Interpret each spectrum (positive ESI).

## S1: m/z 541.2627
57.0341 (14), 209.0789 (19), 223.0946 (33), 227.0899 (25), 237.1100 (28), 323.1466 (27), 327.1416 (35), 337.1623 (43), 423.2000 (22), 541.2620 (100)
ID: C25H42NaO11+; most likely C25H42O11 as [M+Na]+. No structure assigned. Eluted at 4.2 min.
Peak formulas, by exact mass: m/z 57.0341 C3H5O+; m/z 209.0789 C9H14NaO4+; m/z 223.0946 C10H16NaO4+; m/z 227.0899 C9H16NaO5+; m/z 237.1100 C11H18NaO4+; m/z 323.1466 C15H24NaO6+; m/z 327.1416 C14H24NaO7+; m/z 337.1623 C16H26NaO6+; m/z 541.2620 precursor

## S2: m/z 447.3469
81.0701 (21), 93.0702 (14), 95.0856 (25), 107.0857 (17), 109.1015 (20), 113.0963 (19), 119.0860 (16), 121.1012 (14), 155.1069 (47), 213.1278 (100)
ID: The ion is C28H47O4+. This scan alone may not settle the call. Eluted at 4.3 min.
Peak formulas, by exact mass: m/z 81.0701 C6H9+; m/z 93.0702 C7H9+; m/z 95.0856 C7H11+; m/z 107.0857 C8H11+; m/z 109.1015 C8H13+; m/z 113.0963 C7H13O+; m/z 119.0860 C9H11+; m/z 155.1069 C9H15O2+; m/z 213.1278 C15H17O+

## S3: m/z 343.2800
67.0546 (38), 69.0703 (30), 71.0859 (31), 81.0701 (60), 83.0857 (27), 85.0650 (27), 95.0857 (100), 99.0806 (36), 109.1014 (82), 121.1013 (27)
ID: Low-mass fragments fit 109.1014 C8H13+, 95.0857 C7H11+, 83.0857 C6H11+, 81.0701 C6H9+, 71.0859 C5H11+, 69.0703 C5H9+, 67.0546 C5H7+. No formula scored well. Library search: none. Eluted at 4.3 min.

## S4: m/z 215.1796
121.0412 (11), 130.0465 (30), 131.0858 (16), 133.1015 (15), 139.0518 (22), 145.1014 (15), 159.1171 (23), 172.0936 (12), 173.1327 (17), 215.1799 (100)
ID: The ion is C16H23+. Eluted at 4.3 min.
Peak formulas, by exact mass: m/z 131.0858 C10H11+ loss of C6H12; m/z 133.1015 C10H13+ loss of C6H10; m/z 145.1014 C11H13+ loss of C5H10; m/z 159.1171 C12H15+ loss of C4H8; m/z 173.1327 C13H17+ loss of C3H6; m/z 215.1799 precursor

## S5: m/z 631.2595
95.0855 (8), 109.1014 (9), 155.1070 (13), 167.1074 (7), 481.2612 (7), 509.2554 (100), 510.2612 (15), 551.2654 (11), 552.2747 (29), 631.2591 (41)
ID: Low-mass fragments fit 109.1014 C8H13+, 95.0855 C7H11+. No formula scored well. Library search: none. Eluted at 4.4 min.

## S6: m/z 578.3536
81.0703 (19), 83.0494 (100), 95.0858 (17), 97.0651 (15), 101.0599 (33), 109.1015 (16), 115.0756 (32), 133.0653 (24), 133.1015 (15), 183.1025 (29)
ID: Tentative composition C28H52NO11+. Eluted at 4.4 min.
Peak formulas, by exact mass: m/z 81.0703 C6H9+; m/z 83.0494 C5H7O+; m/z 95.0858 C7H11+; m/z 97.0651 C6H9O+; m/z 101.0599 C5H9O2+; m/z 109.1015 C8H13+; m/z 115.0756 C6H11O2+; m/z 133.0653 C9H9O+; m/z 133.1015 C10H13+; m/z 183.1025 C10H15O3+

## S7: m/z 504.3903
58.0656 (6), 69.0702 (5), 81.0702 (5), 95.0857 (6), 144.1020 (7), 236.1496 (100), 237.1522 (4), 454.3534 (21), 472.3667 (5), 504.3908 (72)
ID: Candidate ion formulas, none certain: C27H54NO7+, score 0.71. Assuming C27H54NO7+: fragment formulas: 472.3667 C26H50NO6+, 454.3534 C26H48NO5+, 236.1496 C10H22NO5+, 95.0857 C7H11+, 81.0702 C6H9+, 69.0702 C5H9+. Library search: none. Eluted at 4.4 min.

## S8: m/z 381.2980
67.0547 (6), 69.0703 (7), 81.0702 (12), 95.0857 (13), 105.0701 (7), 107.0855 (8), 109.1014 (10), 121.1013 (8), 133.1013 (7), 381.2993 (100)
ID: A weak lead: MG 20:3, C23H40O4, [M+H]+. Eluted at 4.4 min.
Peak formulas, by exact mass: m/z 67.0547 C5H7+; m/z 69.0703 C5H9+; m/z 81.0702 C6H9+; m/z 95.0857 C7H11+; m/z 105.0701 C8H9+; m/z 107.0855 C8H11+; m/z 109.1014 C8H13+; m/z 133.1013 C10H13+; m/z 381.2993 precursor

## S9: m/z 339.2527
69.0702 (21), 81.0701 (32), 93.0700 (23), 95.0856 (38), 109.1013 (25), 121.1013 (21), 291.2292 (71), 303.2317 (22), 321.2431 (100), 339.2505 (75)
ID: Losses from the precursor: H2O to 321.2431, 2 H2O to 303.2317. Low-mass fragments fit 109.1013 C8H13+, 95.0856 C7H11+, 93.0700 C7H9+, 81.0701 C6H9+, 69.0702 C5H9+. No formula scored well. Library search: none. Eluted at 4.5 min.

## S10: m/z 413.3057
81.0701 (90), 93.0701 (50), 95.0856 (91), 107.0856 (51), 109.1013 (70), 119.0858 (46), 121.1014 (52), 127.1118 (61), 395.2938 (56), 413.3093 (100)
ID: Losses from the precursor: H2O to 395.2938. Low-mass fragments fit 119.0858 C9H11+, 109.1013 C8H13+, 107.0856 C8H11+, 95.0856 C7H11+, 93.0701 C7H9+, 81.0701 C6H9+. No formula scored well. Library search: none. Eluted at 4.5 min.

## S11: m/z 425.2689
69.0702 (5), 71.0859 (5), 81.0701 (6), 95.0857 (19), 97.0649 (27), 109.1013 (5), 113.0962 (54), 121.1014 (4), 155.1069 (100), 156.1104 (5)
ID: Tentative composition C27H37O4+. Eluted at 4.6 min.
Peak formulas, by exact mass: m/z 69.0702 C5H9+; m/z 71.0859 C5H11+; m/z 81.0701 C6H9+; m/z 95.0857 C7H11+; m/z 97.0649 C6H9O+; m/z 109.1013 C8H13+; m/z 113.0962 C7H13O+; m/z 155.1069 C9H15O2+

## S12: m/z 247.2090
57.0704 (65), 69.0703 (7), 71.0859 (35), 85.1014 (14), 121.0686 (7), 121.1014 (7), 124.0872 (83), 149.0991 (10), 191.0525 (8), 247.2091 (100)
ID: C14H31OS+; most likely C14H30OS as [M+H]+. No structure assigned. This scan alone may not settle the call. Eluted at 4.6 min.
Structure candidates for C14H30OS [M+H]+, most likely first: 1-ethylsulfinyldodecane, CCCCCCCCCCCCS(=O)CC (38%); not listed (62%)
Peak formulas, by exact mass: m/z 57.0704 C4H9+; m/z 69.0703 C5H9+; m/z 71.0859 C5H11+; m/z 85.1014 C6H13+; m/z 121.0686 C5H13OS+; m/z 149.0991 C7H17OS+ loss of C7H14; m/z 247.2091 precursor

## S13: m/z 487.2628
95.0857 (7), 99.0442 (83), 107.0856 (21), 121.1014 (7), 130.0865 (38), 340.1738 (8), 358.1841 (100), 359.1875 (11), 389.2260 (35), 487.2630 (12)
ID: Tentative composition C27H39N2O4S+. Eluted at 4.6 min.
Peak formulas, by exact mass: m/z 95.0857 C7H11+; m/z 99.0442 C5H7O2+; m/z 107.0856 C8H11+; m/z 130.0865 C6H12NO2+; m/z 340.1738 C21H26NOS+; m/z 358.1841 C21H28NO2S+; m/z 389.2260 C22H33N2O2S+ loss of C5H6O2; m/z 487.2630 precursor

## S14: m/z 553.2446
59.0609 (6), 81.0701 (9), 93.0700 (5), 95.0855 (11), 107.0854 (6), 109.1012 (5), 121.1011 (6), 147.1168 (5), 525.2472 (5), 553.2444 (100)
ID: Low-mass fragments fit 147.1168 C11H15+, 109.1012 C8H13+, 107.0854 C8H11+, 95.0855 C7H11+, 93.0700 C7H9+, 81.0701 C6H9+, 59.0609 C2H7N2+. No formula scored well. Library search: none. Eluted at 4.6 min.

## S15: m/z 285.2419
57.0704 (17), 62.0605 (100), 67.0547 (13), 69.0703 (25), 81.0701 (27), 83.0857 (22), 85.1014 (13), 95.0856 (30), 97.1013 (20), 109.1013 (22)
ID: The ion is C17H33O3+. Eluted at 4.7 min.
Peak formulas, by exact mass: m/z 57.0704 C4H9+; m/z 67.0547 C5H7+; m/z 69.0703 C5H9+; m/z 81.0701 C6H9+; m/z 83.0857 C6H11+; m/z 85.1014 C6H13+; m/z 95.0856 C7H11+; m/z 97.1013 C7H13+; m/z 109.1013 C8H13+

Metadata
Source given for the study: environmental samples
Acquired on: Q Exactive
Preparation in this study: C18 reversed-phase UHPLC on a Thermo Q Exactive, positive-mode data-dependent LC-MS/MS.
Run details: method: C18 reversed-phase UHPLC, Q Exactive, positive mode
Study: EMP 500 Metabolomics
Repository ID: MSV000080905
